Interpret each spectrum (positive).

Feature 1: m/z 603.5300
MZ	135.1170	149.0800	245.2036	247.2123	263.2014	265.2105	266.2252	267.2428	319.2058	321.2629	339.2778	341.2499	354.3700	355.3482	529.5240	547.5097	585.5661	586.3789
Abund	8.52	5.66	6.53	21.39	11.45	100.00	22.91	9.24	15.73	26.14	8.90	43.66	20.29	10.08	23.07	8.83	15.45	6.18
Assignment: Composition C39H71O4+; not identified further. This scan alone may not settle the call. Retention time: 3562 s.

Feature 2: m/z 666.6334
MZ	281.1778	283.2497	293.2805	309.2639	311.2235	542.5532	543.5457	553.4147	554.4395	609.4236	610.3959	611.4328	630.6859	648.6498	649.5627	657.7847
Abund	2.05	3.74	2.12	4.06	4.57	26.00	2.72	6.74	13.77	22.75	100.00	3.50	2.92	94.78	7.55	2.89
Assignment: Tentative composition C42H84NO4+. Some main peaks are unassigned, so the spectrum may be mixed. Retention time: 3567 s.

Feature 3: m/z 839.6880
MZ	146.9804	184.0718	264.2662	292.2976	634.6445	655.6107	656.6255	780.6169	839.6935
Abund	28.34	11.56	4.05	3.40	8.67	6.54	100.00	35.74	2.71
label	C2H5NaO4P+	-	C18H34N+	-	C42H84NO2+	-	C42H83NNaO2+	C44H88NNaO6P+	precursor
Assignment: Ion C47H97N2NaO6P+, likely [M+Na]+ of C47H97N2O6P; structure open. Class: Sphingolipids. Estimated probability 0.76. Retention time: 3575 s.

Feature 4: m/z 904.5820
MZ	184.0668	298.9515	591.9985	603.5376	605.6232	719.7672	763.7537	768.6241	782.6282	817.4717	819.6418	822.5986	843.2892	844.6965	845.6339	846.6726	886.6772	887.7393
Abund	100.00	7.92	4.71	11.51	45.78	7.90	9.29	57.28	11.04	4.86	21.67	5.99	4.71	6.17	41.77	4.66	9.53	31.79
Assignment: Tentative composition C47H87NO13P+. This scan alone may not settle the call. Retention time: 3583 s.

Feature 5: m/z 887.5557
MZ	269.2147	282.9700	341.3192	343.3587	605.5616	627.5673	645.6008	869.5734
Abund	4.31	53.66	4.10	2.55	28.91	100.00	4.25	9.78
label	-	-	-	-	C43H73O+	C42H75O3+	-	-
Assignment: Ion C45H85NaO13P+, likely [M+Na]+ of C45H85O13P; structure open. Class: Glycerophospholipids. This scan alone may not settle the call. Estimated probability 0.90. Retention time: 3586 s.

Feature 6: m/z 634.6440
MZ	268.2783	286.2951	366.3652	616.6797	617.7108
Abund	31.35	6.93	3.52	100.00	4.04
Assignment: Tentative composition C42H84NO2+. This scan alone may not settle the call. Some main peaks are unassigned, so the spectrum may be mixed. Retention time: 3591 s.

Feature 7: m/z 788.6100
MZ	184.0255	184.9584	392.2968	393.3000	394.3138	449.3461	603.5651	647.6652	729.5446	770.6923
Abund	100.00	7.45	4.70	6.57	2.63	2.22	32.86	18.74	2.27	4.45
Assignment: Tentative composition C44H87NO8P+. This scan alone may not settle the call. Retention time: 3597 s.

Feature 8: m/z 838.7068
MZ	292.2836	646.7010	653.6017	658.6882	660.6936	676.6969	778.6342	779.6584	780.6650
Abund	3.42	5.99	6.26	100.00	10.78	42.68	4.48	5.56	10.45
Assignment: Composition C50H96NO8+; not identified further. This scan alone may not settle the call. Retention time: 3597 s.

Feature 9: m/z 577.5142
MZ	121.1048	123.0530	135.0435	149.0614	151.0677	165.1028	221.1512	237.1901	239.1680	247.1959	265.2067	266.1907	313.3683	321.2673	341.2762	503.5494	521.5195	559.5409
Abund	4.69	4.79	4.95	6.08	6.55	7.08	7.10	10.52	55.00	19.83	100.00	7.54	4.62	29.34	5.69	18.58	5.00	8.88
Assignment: Tentative composition C37H69O4+. This scan alone may not settle the call. Retention time: 3601 s.

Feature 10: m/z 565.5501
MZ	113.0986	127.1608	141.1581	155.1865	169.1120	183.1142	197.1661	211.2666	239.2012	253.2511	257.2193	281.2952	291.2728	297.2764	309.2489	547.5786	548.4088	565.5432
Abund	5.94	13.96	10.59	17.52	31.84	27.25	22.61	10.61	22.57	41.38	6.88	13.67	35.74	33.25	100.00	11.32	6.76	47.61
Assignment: Tentative composition C37H73O3+. This ion alone may not settle the call. Some main peaks are unassigned, so the spectrum may be mixed. Retention time: 3604 s.

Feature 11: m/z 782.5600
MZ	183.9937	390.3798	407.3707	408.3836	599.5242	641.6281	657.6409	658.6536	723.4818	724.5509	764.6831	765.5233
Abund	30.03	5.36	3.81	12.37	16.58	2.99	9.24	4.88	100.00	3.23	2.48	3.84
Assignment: Tentative composition C42H82NNaO8P+. Retention time: 3608 s.

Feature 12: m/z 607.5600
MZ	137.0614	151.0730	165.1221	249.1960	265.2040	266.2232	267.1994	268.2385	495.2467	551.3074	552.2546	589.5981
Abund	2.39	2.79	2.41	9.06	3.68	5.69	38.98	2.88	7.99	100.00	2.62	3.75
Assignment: Composition C39H75O4+; not identified further. This scan alone may not settle the call. Retention time: 3618 s.

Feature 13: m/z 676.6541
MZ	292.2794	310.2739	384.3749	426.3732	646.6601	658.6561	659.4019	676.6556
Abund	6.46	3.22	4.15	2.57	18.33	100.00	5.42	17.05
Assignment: Tentative composition C44H86NO3+. Retention time: 3619 s.

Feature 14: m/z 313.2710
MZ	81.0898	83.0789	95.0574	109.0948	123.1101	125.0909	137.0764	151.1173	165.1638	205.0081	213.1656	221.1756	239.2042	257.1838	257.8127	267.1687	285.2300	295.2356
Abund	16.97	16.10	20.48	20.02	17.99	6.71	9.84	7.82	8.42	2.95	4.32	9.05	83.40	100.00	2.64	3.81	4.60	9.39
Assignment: Tentative composition C19H37O3+. This scan alone may not settle the call. Some main peaks are unassigned, so the spectrum may be mixed. Retention time: 3621 s.

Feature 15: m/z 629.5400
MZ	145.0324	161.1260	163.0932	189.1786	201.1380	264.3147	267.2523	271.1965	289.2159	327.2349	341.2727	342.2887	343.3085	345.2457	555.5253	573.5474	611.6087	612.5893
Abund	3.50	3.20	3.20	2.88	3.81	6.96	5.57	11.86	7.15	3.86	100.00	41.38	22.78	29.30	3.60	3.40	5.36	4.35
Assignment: Tentative composition C39H74NaO4+. This ion alone may not settle the call. Some main peaks are unassigned, so the spectrum may be mixed. Retention time: 3622 s.

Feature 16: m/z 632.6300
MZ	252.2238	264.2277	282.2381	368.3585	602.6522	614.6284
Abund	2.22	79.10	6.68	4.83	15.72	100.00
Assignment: Composition C42H82NO2+; not identified further. This scan alone may not settle the call. Retention time: 3637 s.

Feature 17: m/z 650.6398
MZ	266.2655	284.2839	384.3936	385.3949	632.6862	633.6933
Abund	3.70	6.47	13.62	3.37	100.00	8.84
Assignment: Composition C42H84NO3+; not identified further. This scan alone may not settle the call. Retention time: 3639 s.

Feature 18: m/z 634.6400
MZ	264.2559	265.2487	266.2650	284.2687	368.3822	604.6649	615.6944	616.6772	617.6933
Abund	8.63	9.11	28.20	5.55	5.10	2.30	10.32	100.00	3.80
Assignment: Likely inorganic or metal-containing ion. This scan alone may not settle the call. Estimated probability 0.78. Retention time: 3649 s.

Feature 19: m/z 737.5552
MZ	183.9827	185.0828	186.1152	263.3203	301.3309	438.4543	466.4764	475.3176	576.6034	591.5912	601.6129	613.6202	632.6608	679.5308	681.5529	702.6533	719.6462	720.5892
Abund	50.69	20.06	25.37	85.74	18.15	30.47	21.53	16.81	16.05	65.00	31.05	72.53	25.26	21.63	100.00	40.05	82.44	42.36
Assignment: Tentative composition C42H78N2O6P+. This scan alone may not settle the call. Retention time: 3653 s.

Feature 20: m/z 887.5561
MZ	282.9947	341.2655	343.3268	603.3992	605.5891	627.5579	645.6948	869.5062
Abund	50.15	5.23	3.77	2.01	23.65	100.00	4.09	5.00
label	-	C20H37O4+	-	-	-	-	-	-
Assignment: Ion C45H85NaO13P+, likely [M+Na]+ of C45H85O13P; structure open. This scan alone may not settle the call. Estimated probability 0.72. Retention time: 3657 s.

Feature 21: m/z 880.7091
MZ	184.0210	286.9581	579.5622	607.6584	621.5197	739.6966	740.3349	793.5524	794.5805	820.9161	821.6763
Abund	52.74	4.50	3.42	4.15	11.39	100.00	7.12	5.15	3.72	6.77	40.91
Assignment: Composition C52H99NO7P+; not identified further. This scan alone may not settle the call. Retention time: 3663 s.

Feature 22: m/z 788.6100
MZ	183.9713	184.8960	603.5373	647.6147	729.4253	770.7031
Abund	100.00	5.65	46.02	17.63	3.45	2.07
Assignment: Tentative composition C44H87NO8P+. Some main peaks are unassigned, so the spectrum may be mixed. Retention time: 3666 s.

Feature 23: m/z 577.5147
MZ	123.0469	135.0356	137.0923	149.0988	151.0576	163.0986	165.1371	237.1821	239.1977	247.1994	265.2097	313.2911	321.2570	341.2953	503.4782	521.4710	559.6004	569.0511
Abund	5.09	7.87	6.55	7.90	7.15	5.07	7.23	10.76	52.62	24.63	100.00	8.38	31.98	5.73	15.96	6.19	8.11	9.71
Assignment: Tentative composition C37H69O4+. Retention time: 3668 s.

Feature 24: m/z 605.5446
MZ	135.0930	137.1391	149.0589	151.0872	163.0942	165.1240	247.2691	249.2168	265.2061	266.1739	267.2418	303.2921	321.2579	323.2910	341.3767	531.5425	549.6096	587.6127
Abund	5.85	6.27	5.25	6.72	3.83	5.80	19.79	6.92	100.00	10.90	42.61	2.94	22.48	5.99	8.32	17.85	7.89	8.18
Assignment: Composition C39H73O4+; not identified further. This scan alone may not settle the call. Retention time: 3674 s.

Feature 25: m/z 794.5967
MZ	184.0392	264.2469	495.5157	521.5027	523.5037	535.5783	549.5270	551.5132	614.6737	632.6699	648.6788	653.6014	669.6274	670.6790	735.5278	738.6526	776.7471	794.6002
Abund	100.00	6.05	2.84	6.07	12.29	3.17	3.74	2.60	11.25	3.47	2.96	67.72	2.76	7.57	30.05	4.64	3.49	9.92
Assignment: Tentative composition C46H85NO7P+. This scan alone may not settle the call. Retention time: 3683 s.

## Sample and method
Source: Homo sapiens
Mass spectrometer: LTQ Orbitrap Velos
Preparation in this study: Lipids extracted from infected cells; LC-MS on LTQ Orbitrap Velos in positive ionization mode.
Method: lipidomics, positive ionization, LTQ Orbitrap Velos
Strain: 2B4
Dose: MOI 5
Time: 36 h post-infection
Material: cells
Treatment: mock infection
Data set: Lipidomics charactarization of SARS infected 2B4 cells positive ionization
Keywords: proteomics
Repository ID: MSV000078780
